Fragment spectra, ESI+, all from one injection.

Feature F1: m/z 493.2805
{"ms2": [[493.2809, 100, "C28H37N4O4+ (precursor)"], [265.0852, 58, "C17H13O3+"], [155.1176, 40, "C8H15N2O+"], [98.0964, 23, "C6H12N+"], [251.0705, 21, "C16H11O3+"], [86.0964, 20, "C5H12N+"], [70.0654, 18, "C4H8N+"], [119.0491, 16, "C8H7O+"], [229.2022, 15, "C11H25N4O+"], [100.0755, 15, "C5H10NO+"], [84.0809, 12, "C5H10N+"], [120.0572, 12], [72.0810, 11, "C4H10N+"], [112.1119, 10, "C7H14N+"], [214.1908, 9, "C11H24N3O+"], [266.0886, 8], [129.1384, 8, "C7H17N2+"], [464.2539, 8, "C27H34N3O4+ loss of CH3N"]]}
Annotation: [M+H]+ of C28H36N4O4; a weak lead is O=C1C2c3cc(ccc3OC2c2ccc(O)cc2)C2CC(O)=NCCCN1CCCCNCCCN2 or something close to it. Retention 130 s.
Possible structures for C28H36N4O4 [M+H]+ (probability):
O=C1C2c3cc(ccc3OC2c2ccc(O)cc2)C2CC(O)=NCCCN1CCCCNCCCN2, p=0.35
O=C1CC2NCCCNCCCCN(CCCN1)C(=O)C=Cc1ccc(O)c(c1)Oc1ccc2cc1, p=0.12
O=C1CC2NCCCNCCCCN(CCCN1)C(=O)C1c3c(cccc32)OC1c1ccc(O)cc1, p=0.11
O=C1CC2NCCCCNCCCN(CCCN1)C(=O)C1c3cc2ccc3OC1c1ccc(O)cc1, p=0.06
none of these, p=0.36

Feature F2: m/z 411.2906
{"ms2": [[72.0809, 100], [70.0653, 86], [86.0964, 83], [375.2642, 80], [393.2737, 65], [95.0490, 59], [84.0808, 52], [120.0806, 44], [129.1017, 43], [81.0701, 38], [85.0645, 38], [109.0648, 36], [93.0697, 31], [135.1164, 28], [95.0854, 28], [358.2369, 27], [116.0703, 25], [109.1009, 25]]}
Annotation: Fragments with one fitting formula: 135.1164 C10H15+, 120.0806 C8H10N+, 116.0703 C5H10NO2+, 109.1009 C8H13+, 95.0854 C7H11+, 93.0697 C7H9+, 86.0964 C5H12N+, 84.0808 C5H10N+, 81.0701 C6H9+, 72.0809 C4H10N+, 70.0653 C4H8N+. Retention 129 s.

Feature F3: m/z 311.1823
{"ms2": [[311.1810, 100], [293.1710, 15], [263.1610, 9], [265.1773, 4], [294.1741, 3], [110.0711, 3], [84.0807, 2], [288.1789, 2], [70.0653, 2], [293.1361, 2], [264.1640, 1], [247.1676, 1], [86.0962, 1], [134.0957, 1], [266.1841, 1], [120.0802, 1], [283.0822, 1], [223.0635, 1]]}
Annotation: Formula candidates: C12H27N2O7+, score 0.10. Losses from the precursor: H2O to 293.1710, CH2O2 to 265.1773. Fragments with one fitting formula: 86.0962 C5H12N+, 84.0807 C5H10N+, 70.0653 C4H8N+. Retention 128 s.

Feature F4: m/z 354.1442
{"ms2": [[84.0808, 100, "C5H10N+"], [150.0549, 94, "C8H8NO2+"], [152.0705, 80, "C8H10NO2+"], [82.0652, 69, "C5H8N+"], [281.1278, 63, "C17H17N2O2+ loss of C2H3NO2"], [225.0868, 56, "C10H13N2O4+"], [130.0651, 51, "C9H8N+"], [309.2158, 42], [354.1451, 39, "C19H20N3O4+ (precursor)"], [163.0865, 35, "C9H11N2O+"], [310.1539, 34, "C18H20N3O2+ loss of CO2"], [275.1174, 34, "C18H15N2O+ loss of CH5NO3"], [130.0859, 31, "C6H12NO2+"], [291.2054, 27], [293.1258, 27], [292.1433, 25, "C18H18N3O+ loss of CH2O3"], [207.0767, 21, "C10H11N2O3+"], [267.1122, 18, "C16H15N2O2+ loss of C3H5NO2"]]}
Annotation: Tentatively Cc1ncc(CO)c(C2NC(C(=O)O)Cc3c2[nH]c2ccccc32)c1O (C19H19N3O4, [M+H]+). Retention 127 s.
Possible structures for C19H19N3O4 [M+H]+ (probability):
Cc1ncc(CO)c(C2NC(C(=O)O)Cc3c2[nH]c2ccccc32)c1O, p=0.53
none of these, p=0.47

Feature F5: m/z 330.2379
{"ms2": [[72.0810, 100, "C4H10N+"], [171.1491, 73, "C9H19N2O+"], [199.1438, 31, "C10H19N2O2+"], [86.0965, 8, "C5H12N+"], [172.1527, 7], [231.1701, 6, "C11H23N2O3+ loss of C5H9NO"], [73.0843, 4], [200.1474, 3], [132.1016, 3], [185.1648, 3]]}
Annotation: Ion C16H32N3O4+, likely [M+H]+ of C16H31N3O4; structure open. Retention 127 s.
Possible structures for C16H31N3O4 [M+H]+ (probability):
Val-Val-Leu, CC(C)CC(NC(=O)C(NC(=O)C(N)C(C)C)C(C)C)C(=O)O, p=0.29
Val-Val-Ile, CCC(C)C(NC(=O)C(NC(=O)C(N)C(C)C)C(C)C)C(=O)O, p=0.18
none of these, p=0.53

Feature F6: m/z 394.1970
{"ms2": [[72.0810, 100, "C4H10N+"], [201.1230, 55, "C9H17N2O3+"], [229.1183, 37, "C10H17N2O4+"], [86.0964, 25, "C5H12N+"], [166.0861, 20, "C9H12NO2+"], [102.0548, 18, "C4H8NO2+"], [277.1176, 17, "C14H17N2O4+"], [120.0807, 15, "C8H10N+"], [70.0653, 15, "C4H8N+"], [84.0807, 10, "C5H10N+"], [116.0705, 8, "C5H10NO2+"], [84.0444, 7, "C4H6NO+"], [231.1121, 6, "C13H15N2O2+"], [129.1020, 6, "C6H13N2O+"], [202.1262, 6], [394.1927, 6, "C19H28N3O6+ (precursor)"], [282.1422, 5], [230.1212, 5]]}
Annotation: [M+H]+ of C19H27N3O6; a weak lead is Val-Glu-Phe, CC(C)C(N)C(=O)NC(CCC(=O)O)C(=O)NC(Cc1ccccc1)C(=O)O or something close to it. Class: Carboxylic acids and derivatives. Retention 129 s.
Possible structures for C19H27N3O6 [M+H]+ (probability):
Val-Glu-Phe, CC(C)C(N)C(=O)NC(CCC(=O)O)C(=O)NC(Cc1ccccc1)C(=O)O, p=0.69
none of these, p=0.31

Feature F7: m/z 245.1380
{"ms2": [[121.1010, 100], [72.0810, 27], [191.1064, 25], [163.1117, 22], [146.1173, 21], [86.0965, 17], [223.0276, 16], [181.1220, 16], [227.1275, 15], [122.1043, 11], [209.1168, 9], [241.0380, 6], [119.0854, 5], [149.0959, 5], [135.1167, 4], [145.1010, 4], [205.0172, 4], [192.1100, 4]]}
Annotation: Formula candidates: C13H17N4O+, score 0.10. Losses from the precursor: H2O to 227.1275, 3 H2O to 191.1064, CH2O2 + H2O to 181.1220. Fragments with one fitting formula: 86.0965 C5H12N+, 72.0810 C4H10N+. Retention 133 s.

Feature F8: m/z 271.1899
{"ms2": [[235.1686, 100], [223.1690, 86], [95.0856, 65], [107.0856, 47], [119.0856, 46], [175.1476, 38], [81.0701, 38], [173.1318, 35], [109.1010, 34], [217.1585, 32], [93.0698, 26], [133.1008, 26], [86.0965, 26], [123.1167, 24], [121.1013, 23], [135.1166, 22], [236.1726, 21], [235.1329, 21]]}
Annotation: Losses from the precursor: 2 H2O to 235.1686, 3 H2O to 217.1585. Fragments with one fitting formula: 135.1166 C10H15+, 123.1167 C9H15+, 109.1010 C8H13+, 107.0856 C8H11+, 95.0856 C7H11+, 93.0698 C7H9+, 86.0965 C5H12N+, 81.0701 C6H9+. Retention 131 s.

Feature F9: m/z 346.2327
{"ms2": [[187.1439, 100, "C9H19N2O2+"], [86.0964, 22, "C5H12N+"], [215.1390, 19, "C10H19N2O3+"], [204.0653, 13], [101.0709, 13, "C4H9N2O+"], [113.1072, 13, "C6H13N2+"], [188.1475, 10], [142.1225, 6, "C8H16NO+"], [74.0602, 6, "C3H8NO+"], [140.0705, 6, "C7H10NO2+"], [143.1177, 5, "C7H15N2O+"], [84.0809, 4], [172.0388, 4]]}
Annotation: Ion C16H32N3O5+, likely [M+H]+ of C16H31N3O5; structure open. A better scan would help confirm this. Retention 128 s.

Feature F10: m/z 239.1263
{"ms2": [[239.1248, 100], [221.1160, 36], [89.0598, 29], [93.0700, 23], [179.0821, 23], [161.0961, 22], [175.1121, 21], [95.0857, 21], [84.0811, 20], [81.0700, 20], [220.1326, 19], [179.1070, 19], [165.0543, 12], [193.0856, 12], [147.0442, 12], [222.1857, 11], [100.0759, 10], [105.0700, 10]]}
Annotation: Losses from the precursor: H2O to 221.1160, C2H6O to 193.0856, C6H10O4 to 93.0700. Fragments with one fitting formula: 105.0700 C8H9+, 95.0857 C7H11+, 93.0700 C7H9+, 89.0598 C4H9O2+, 84.0811 C5H10N+, 81.0700 C6H9+. Retention 134 s.

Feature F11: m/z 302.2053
{"ms2": [[143.1178, 100, "C7H15N2O+"], [86.0964, 56, "C5H12N+"], [171.1127, 21, "C8H15N2O2+"], [75.0555, 12, "C2H7N2O+"], [132.1018, 12, "C6H14NO2+"], [162.0548, 8, "C9H8NO2+"], [144.1214, 7]]}
Annotation: [M+H]+ of C14H27N3O4; a weak lead is Gly-Leu-Ile, CCC(C)C(NC(=O)C(CC(C)C)NC(=O)CN)C(=O)O or something close to it. Retention 132 s.
Possible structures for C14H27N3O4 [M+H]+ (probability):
Gly-Ile-Ile, CCC(C)C(NC(=O)C(NC(=O)CN)C(C)CC)C(=O)O, p=0.17
Gly-Leu-Ile, CCC(C)C(NC(=O)C(CC(C)C)NC(=O)CN)C(=O)O, p=0.05
Gly-Ile-Leu, CCC(C)C(NC(=O)CN)C(=O)NC(CC(C)C)C(=O)O, p=0.04
none of these, p=0.74

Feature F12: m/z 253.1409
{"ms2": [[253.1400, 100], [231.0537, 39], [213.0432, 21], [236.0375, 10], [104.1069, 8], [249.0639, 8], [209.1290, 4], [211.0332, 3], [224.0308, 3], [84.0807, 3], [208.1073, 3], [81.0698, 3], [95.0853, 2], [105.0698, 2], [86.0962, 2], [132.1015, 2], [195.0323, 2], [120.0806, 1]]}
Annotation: Ion formula probably C12H22NaO4+. This ion alone may not settle the call. Retention 134 s.

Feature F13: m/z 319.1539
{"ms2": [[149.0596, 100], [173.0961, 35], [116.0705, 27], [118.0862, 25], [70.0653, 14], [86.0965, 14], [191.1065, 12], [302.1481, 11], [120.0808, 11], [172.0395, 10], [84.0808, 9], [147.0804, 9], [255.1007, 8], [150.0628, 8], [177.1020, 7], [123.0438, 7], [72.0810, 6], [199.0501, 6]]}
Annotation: Losses from the precursor: C6H10O4 to 173.0961. Fragments with one fitting formula: 120.0808 C8H10N+, 118.0862 C5H12NO2+, 116.0705 C5H10NO2+, 86.0965 C5H12N+, 84.0808 C5H10N+, 72.0810 C4H10N+, 70.0653 C4H8N+. Retention 129 s.

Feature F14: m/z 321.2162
{"ms2": [[321.2167, 100, "C18H29N2O3+ (precursor)"], [84.0808, 29, "C5H10N+"], [150.1277, 19, "C10H16N+"], [253.0378, 19], [130.0861, 18, "C6H12NO2+"], [86.0965, 14, "C5H12N+"], [271.0485, 12], [126.0912, 8, "C7H12NO+"], [136.0756, 8, "C8H10NO+"], [70.0654, 6, "C4H8N+"], [164.0700, 5, "C9H10NO2+"], [60.0448, 5, "C2H6NO+"], [150.0547, 4, "C8H8NO2+"], [204.0431, 4], [85.0647, 4, "C5H9O+"], [116.0704, 4, "C5H10NO2+"], [137.0455, 4], [172.0964, 4, "C8H14NO3+"]]}
Annotation: Ion formula probably C18H29N2O3+. Retention 133 s.

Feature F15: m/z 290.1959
{"ms2": [[176.0342, 100], [150.0911, 70, "C9H12NO+"], [60.0448, 41, "C2H6NO+"], [70.0654, 41, "C4H8N+"], [147.1169, 37, "C11H15+"], [230.1752, 36, "C12H24NO3+ loss of C2H4O2"], [81.0700, 35, "C6H9+"], [84.0808, 32, "C5H10N+"], [133.1008, 31, "C10H13+"], [249.1095, 29], [290.1952, 26, "C14H28NO5+ (precursor)"], [86.0963, 25, "C5H12N+"], [105.0696, 25, "C8H9+"], [145.1011, 24, "C11H13+"], [209.0386, 22], [140.0702, 21, "C7H10NO2+"], [121.1013, 21], [271.0912, 20]]}
Annotation: Ion formula probably C14H28NO5+. This ion alone may not settle the call. Retention 134 s.

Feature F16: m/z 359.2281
{"ms2": [[200.1391, 100, "C9H18N3O2+"], [86.0964, 98, "C5H12N+"], [228.1342, 27, "C10H18N3O3+"], [183.1127, 25, "C9H15N2O2+"], [155.1178, 23, "C8H15N2O+"], [70.0654, 15, "C4H8N+"], [141.1020, 15, "C7H13N2O+"], [201.1423, 12], [201.1230, 10, "C9H17N2O3+"], [132.1018, 7, "C6H14NO2+"], [213.1232, 6, "C10H17N2O3+"], [229.1179, 6, "C10H17N2O4+"], [166.0863, 5, "C9H12NO2+"], [87.0552, 5, "C3H7N2O+"], [120.0806, 5, "C8H10N+"], [84.0808, 4, "C5H10N+"], [69.0701, 4, "C5H9+"], [325.1757, 4]]}
Annotation: [M+H]+ of C16H30N4O5; a weak lead is Asn-Leu-Ile, CCC(C)C(NC(=O)C(CC(C)C)NC(=O)C(N)CC(N)=O)C(=O)O or something close to it. Class: Polypeptides. Retention 131 s.

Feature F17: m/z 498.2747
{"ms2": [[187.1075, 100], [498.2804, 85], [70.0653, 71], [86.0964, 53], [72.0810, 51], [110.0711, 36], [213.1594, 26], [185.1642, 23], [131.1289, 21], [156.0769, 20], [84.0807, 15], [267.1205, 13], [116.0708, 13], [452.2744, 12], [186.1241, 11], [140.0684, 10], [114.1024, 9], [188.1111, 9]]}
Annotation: Fragments with one fitting formula: 131.1289 C5H15N4+, 116.0708 C5H10NO2+, 86.0964 C5H12N+, 84.0807 C5H10N+, 72.0810 C4H10N+, 70.0653 C4H8N+. Retention 133 s.

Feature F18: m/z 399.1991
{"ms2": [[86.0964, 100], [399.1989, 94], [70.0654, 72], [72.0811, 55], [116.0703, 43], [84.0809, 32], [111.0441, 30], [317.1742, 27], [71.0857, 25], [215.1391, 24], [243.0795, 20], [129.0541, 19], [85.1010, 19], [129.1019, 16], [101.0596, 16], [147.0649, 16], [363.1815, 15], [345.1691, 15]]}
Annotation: Losses from the precursor: 3 H2O to 345.1691. Fragments with one fitting formula: 116.0703 C5H10NO2+, 86.0964 C5H12N+, 85.1010 C6H13+, 84.0809 C5H10N+, 72.0811 C4H10N+, 71.0857 C5H11+, 70.0654 C4H8N+. Retention 131 s.

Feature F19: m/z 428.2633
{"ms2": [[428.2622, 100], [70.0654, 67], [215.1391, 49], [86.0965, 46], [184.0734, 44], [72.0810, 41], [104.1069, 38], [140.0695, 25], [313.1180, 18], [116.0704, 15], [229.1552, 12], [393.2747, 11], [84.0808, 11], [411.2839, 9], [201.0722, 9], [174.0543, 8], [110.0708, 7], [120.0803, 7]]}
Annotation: Fragments with one fitting formula: 120.0803 C8H10N+, 116.0704 C5H10NO2+, 104.1069 C5H14NO+, 86.0965 C5H12N+, 84.0808 C5H10N+, 72.0810 C4H10N+, 70.0654 C4H8N+. Retention 132 s.

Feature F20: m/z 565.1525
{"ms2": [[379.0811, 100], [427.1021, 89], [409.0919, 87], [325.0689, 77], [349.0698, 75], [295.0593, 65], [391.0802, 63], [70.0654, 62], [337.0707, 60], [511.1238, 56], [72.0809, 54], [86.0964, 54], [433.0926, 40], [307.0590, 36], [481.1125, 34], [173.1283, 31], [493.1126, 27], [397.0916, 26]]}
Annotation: Formula candidates: C21H29N2O16+, score 0.15. Losses from the precursor: 3 H2O to 511.1238. Fragments with one fitting formula: 86.0964 C5H12N+, 72.0809 C4H10N+, 70.0654 C4H8N+. Retention 131 s.

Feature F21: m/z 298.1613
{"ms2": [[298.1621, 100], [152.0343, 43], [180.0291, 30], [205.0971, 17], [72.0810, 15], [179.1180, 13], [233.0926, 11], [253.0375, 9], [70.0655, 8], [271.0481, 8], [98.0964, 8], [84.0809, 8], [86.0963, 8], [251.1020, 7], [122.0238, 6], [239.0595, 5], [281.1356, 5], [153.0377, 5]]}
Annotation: Losses from the precursor: NH3 to 281.1356. Fragments with one fitting formula: 98.0964 C6H12N+, 86.0963 C5H12N+, 84.0809 C5H10N+, 72.0810 C4H10N+, 70.0655 C4H8N+. Retention 135 s.

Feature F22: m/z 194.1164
{"ms2": [[194.1172, 100, "C11H16NO2+ (precursor)"], [135.0439, 56, "C8H7O2+ loss of C3H9N"], [133.1010, 26, "C10H13+ loss of CH3NO2"], [153.0544, 21], [58.0656, 18, "C3H8N+"], [177.0545, 14], [145.0282, 9], [91.0541, 8, "C7H7+"], [131.0853, 8, "C10H11+ loss of CH5NO2"], [125.0597, 6, "C7H9O2+ loss of C4H7N"], [136.0474, 6], [107.0488, 6, "C7H7O+ loss of C4H9NO"], [135.0804, 5, "C9H11O+ loss of C2H5NO"], [149.0960, 5, "C10H13O+ loss of CH3NO"], [93.0698, 5, "C7H9+"], [147.0637, 5], [142.0461, 5], [134.1045, 4]]}
Annotation: Ion formula probably C11H16NO2+. Retention 127 s.

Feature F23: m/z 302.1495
{"ms2": [[161.0596, 100, "C10H9O2+"], [159.0917, 93, "C10H11N2+"], [221.0807, 73], [86.0964, 64, "C5H12N+"], [285.1222, 50, "C16H17N2O3+ loss of NH3"], [284.2213, 46], [143.1176, 43, "C7H15N2O+"], [70.0653, 35, "C4H8N+"], [203.0700, 34, "C12H11O3+ loss of C4H9N3"], [239.1704, 33], [116.0705, 32, "C5H10NO2+"], [170.0596, 24, "C11H8NO+"], [222.2217, 22], [257.1807, 21], [179.0700, 21, "C10H11O3+"], [84.0809, 20, "C5H10N+"], [132.0808, 19, "C9H10N+"], [248.1760, 17]]}
Annotation: [M+H]+ of C16H19N3O3; a weak lead is trp-pro, NC(Cc1c[nH]c2ccccc12)C(=O)N1CCCC1C(=O)O or something close to it. Class: Carboxylic acids and derivatives. Retention 129 s.
Possible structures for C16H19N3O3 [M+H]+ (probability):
trp-pro, NC(Cc1c[nH]c2ccccc12)C(=O)N1CCCC1C(=O)O, p=0.69
none of these, p=0.31

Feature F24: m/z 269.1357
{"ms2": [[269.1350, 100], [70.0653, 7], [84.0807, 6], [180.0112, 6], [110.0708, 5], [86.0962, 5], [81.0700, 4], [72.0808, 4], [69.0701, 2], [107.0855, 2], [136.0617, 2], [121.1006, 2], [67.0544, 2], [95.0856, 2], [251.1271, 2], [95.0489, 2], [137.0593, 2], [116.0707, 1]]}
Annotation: Fragments with one fitting formula: 116.0707 C5H10NO2+, 107.0855 C8H11+, 95.0856 C7H11+, 86.0962 C5H12N+, 84.0807 C5H10N+, 81.0700 C6H9+, 72.0808 C4H10N+, 70.0653 C4H8N+, 69.0701 C5H9+, 67.0544 C5H7+. Retention 127 s.

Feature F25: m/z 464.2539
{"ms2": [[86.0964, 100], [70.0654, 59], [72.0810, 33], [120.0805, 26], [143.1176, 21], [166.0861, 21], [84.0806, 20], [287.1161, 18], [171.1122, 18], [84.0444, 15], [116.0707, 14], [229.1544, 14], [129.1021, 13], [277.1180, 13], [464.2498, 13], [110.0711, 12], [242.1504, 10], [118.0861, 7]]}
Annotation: Formula candidates: C27H34N3O4+, score 0.29. Fragments with one fitting formula: 120.0805 C8H10N+, 118.0861 C5H12NO2+, 116.0707 C5H10NO2+, 86.0964 C5H12N+, 84.0806 C5H10N+, 84.0444 C4H6NO+, 72.0810 C4H10N+, 70.0654 C4H8N+. Retention 134 s.

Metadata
Species: Mus musculus
Mass spectrometer: Q Exactive
Sample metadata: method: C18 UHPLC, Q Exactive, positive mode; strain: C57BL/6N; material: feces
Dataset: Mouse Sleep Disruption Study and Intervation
